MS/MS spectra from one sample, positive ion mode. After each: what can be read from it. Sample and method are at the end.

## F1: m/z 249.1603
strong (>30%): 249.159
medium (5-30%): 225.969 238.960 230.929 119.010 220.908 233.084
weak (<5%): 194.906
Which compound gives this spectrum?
Tentative composition C12H22N2NaO2+. A better scan would help confirm this. tR 1.4 min.

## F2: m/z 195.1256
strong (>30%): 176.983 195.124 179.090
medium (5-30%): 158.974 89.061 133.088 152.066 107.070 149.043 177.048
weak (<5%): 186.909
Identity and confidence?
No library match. No confident formula. Fragments with one fitting formula: 89.061 C4H9O2+. Possible markers: 89.061 (polyethylene glycol unit). tR 1.5 min.

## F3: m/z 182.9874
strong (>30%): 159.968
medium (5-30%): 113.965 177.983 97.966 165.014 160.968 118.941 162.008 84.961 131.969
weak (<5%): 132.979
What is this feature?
Reads as inorganic or metal-containing ion. tR 1.5 min.

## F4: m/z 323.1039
strong (>30%): 277.097 [C17H13N2O2+ (CH2O2 lost)] 295.106 [C17H15N2O3+ (CO lost)]
medium (5-30%): 251.084 [C15H11N2O2+ (C3H4O2 lost)] 278.103 181.039 252.080 207.053 189.045 173.015 261.870 143.003 233.086 216.960 295.148 296.114 296.149 233.065 187.021 260.921 304.936 277.153
weak (<5%): 225.061
Best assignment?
Tentative composition C18H15N2O4+. A better scan would help confirm this. tR 1.5 min.

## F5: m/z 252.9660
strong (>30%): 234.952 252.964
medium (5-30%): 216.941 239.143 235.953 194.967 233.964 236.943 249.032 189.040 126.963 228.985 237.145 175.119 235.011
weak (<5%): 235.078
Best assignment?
Reads as inorganic or metal-containing ion. A better scan would help confirm this. tR 1.4 min.

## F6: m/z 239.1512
strong (>30%): 239.148 [C10H23O6+ (precursor)]
medium (5-30%): 89.061 [C4H9O2+ from *CCOCCO] 133.091 177.113 [C8H17O4+ from *CCOCCOCCOCCO]
weak (<5%): 200.960 221.031 133.123 [C7H17O2+ (C3H6O4 lost)] 195.114 133.153 223.135
Identity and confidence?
Likely pentaethylene glycol, OCCOCCOCCOCCOCCO (C10H22O6, [M+H]+). Class: Organooxygen compounds. A better scan would help confirm this. tR 1.3 min.
Candidates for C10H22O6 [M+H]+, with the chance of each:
86% pentaethylene glycol, OCCOCCOCCOCCOCCO
14% not listed

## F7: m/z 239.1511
strong (>30%): 89.060 [C4H9O2+ (C6H14O4 lost)] 195.123 [C8H19O5+ (C2H4O lost)] 133.087 [C6H13O3+ (C4H10O3 lost)] 133.126
medium (5-30%): 223.121 151.107 205.112 195.096 193.029
Which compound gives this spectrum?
Tentatively pentaethylene glycol, OCCOCCOCCOCCOCCO (C10H22O6, [M+H]+). tR 1.3 min.
Candidates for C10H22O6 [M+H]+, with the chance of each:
57% pentaethylene glycol, OCCOCCOCCOCCOCCO
43% not listed

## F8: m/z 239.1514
strong (>30%): 239.149 [C10H23O6+ (precursor)]
medium (5-30%): 133.086 [C6H13O3+ from *CCOCCOCCO] 89.060 [C4H9O2+ from *CCOCCO] 177.110 134.090
weak (<5%): 195.123 [C8H19O5+ (C2H4O lost)] 151.100 223.118 [C9H19O6+ (CH4 lost)] 178.111 90.064 221.145 107.072 [C4H11O3+ from *OCCOCCO] 185.039 177.156 223.165 198.984 216.964 158.088 219.957 200.968 89.080 150.852
Annotation?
Likely pentaethylene glycol, OCCOCCOCCOCCOCCO (C10H22O6, [M+H]+). Class: Organooxygen compounds. A better scan would help confirm this. tR 1.6 min.
Candidates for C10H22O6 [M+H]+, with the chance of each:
73% pentaethylene glycol, OCCOCCOCCOCCOCCO
27% not listed

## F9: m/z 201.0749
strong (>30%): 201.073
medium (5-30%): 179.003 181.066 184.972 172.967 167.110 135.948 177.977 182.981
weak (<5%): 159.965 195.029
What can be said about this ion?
Reads as inorganic or metal-containing ion. A better scan would help confirm this. tR 1.5 min.

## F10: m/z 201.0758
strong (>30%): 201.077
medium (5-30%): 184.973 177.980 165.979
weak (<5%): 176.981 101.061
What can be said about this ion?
Reads as inorganic or metal-containing ion. A better scan would help confirm this. tR 1.5 min.

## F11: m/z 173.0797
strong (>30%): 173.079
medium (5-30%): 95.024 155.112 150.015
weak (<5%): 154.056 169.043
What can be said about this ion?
Tentative composition C6H14NaO4+. This ion alone may not settle the call. tR 1.7 min.

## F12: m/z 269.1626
strong (>30%): 269.159 [C11H25O7+ (precursor)] 101.060 [C5H9O2+ (C6H16O5 lost)]
medium (5-30%): 163.098 [C7H15O4+ (C4H10O3 lost)] 252.966 157.083 234.952 189.111 [C9H17O4+ (C2H8O3 lost)] 225.137 133.086 [C6H13O3+ (C5H12O4 lost)] 145.093 107.070 [C4H11O3+ (C7H14O4 lost)] 207.121 [C9H19O5+ (C2H6O2 lost)] 260.009 102.062 261.023 216.935 223.121 212.923 146.089
weak (<5%): 175.114
What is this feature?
C11H25O7+; most likely C11H24O7 as [M+H]+. No structure assigned. A better scan would help confirm this. tR 1.5 min.
Candidates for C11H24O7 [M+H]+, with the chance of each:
10% 1,3-bis[2-(2-hydroxyethoxy)ethoxy]propan-2-ol, OCCOCCOCC(O)COCCOCCO
5% OCCOCCOCCOCC(O)COCCO (in silico)
85% not listed

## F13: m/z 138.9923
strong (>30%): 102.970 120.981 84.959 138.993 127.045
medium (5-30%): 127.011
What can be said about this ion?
Probably not a sample metabolite as such: calcium adduct ion, CaCH7O5+. tR 1.6 min.

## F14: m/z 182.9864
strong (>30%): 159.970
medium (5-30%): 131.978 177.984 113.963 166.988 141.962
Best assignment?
Reads as inorganic or metal-containing ion. tR 1.3 min.

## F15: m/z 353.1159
strong (>30%): 307.111 [C18H15N2O3+ (CH2O2 lost)] 263.082 [C16H11N2O2+ (C3H6O3 lost)]
medium (5-30%): 101.058 [C5H9O2+] 260.922 349.392 219.058 335.234 353.113 [C19H17N2O5+ (precursor)] 129.051 245.060 [C17H9O2+ (C2H8N2O3 lost)] 201.054 [C12H9O3+ (C7H8N2O2 lost)] 166.081 351.253 173.013
weak (<5%): 336.864
Identity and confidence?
Tentative composition C19H17N2O5+. A better scan would help confirm this. tR 1.6 min.

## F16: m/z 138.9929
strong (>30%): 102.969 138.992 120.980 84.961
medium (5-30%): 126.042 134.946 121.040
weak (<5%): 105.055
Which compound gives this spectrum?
Probably not a sample metabolite as such: calcium adduct ion, CaCH7O5+. tR 1.5 min.

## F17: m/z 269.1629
strong (>30%): 269.160 [C11H25O7+ (precursor)]
medium (5-30%): 101.061 [C5H9O2+ (C6H16O5 lost)] 145.084 [C7H13O3+ (C4H12O4 lost)] 133.087 [C6H13O3+ (C5H12O4 lost)] 252.964 198.928 234.946 85.101 [C6H13+ (C5H12O7 lost)] 151.098 [C6H15O4+ (C5H10O3 lost)] 107.069 [C4H11O3+ (C7H14O4 lost)]
weak (<5%): 89.053 195.126 111.124 209.112 207.118 157.047 163.104 109.100 [C8H13+ (C3H12O7 lost)] 154.055 177.111 [C8H17O4+ (C3H8O3 lost)] 228.101 240.153
What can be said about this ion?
C11H25O7+; most likely C11H24O7 as [M+H]+. No structure assigned. A better scan would help confirm this. tR 1.5 min.
Candidates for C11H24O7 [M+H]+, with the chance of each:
11% 1,3-bis[2-(2-hydroxyethoxy)ethoxy]propan-2-ol, OCCOCCOCC(O)COCCOCCO
6% OCCOCCOCCOCC(O)COCCO (in silico)
83% not listed

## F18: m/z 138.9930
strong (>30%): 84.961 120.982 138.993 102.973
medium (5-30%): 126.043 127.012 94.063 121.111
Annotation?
Probably not a sample metabolite as such: calcium adduct ion, CaCH7O5+. tR 1.5 min.

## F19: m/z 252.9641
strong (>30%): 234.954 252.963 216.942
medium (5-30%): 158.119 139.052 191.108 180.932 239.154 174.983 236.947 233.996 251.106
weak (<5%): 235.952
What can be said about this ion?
Reads as inorganic or metal-containing ion. tR 1.3 min.

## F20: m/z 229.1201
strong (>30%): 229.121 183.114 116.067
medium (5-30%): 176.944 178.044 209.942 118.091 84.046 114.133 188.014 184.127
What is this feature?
Likely Pyroglutamylvaline, CC(C)C(NC(=O)C1CCC(=O)N1)C(=O)O or a close isomer (C10H16N2O4, [M+H]+). tR 1.5 min.

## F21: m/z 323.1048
strong (>30%): 277.096 [C17H13N2O2+ (CH2O2 lost)]
medium (5-30%): 207.056 [C13H7N2O+ (C5H8O3 lost)] 251.080 [C15H11N2O2+ (C3H4O2 lost)] 295.113 323.101 [C18H15N2O4+ (precursor)] 189.048 278.102 225.067 [C13H9N2O2+ (C5H6O2 lost)] 279.098 233.078 275.083 [C17H11N2O2+ (CH4O2 lost)] 266.862 292.922 113.075 271.922
weak (<5%): 194.898 235.070 [C11H11N2O4+ (C7H4 lost)] 189.085 305.000 249.065 260.884 234.947
Which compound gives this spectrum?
Tentative composition C18H15N2O4+. A better scan would help confirm this. tR 1.4 min.
Candidates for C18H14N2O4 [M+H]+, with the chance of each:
12% CC(C(=O)O)N1C(=O)c2ccccc2N2C(=O)c3ccccc3C21 (in silico)
88% not listed

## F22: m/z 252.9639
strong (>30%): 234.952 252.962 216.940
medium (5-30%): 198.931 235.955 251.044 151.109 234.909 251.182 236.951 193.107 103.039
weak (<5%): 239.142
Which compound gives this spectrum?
Reads as inorganic or metal-containing ion. tR 1.7 min.

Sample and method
Sample origin: Homo sapiens
MS platform: maXis
Preparation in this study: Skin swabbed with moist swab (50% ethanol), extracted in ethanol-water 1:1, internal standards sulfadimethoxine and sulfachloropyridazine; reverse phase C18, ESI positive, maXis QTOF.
Sample metadata: material: facial skin swab; clinical group: healthy; method: C18 reverse phase, ESI positive, maXis; extract: ethanol-water 1:1
Title: Shiseido skin samples
Tags: skin, beauty products
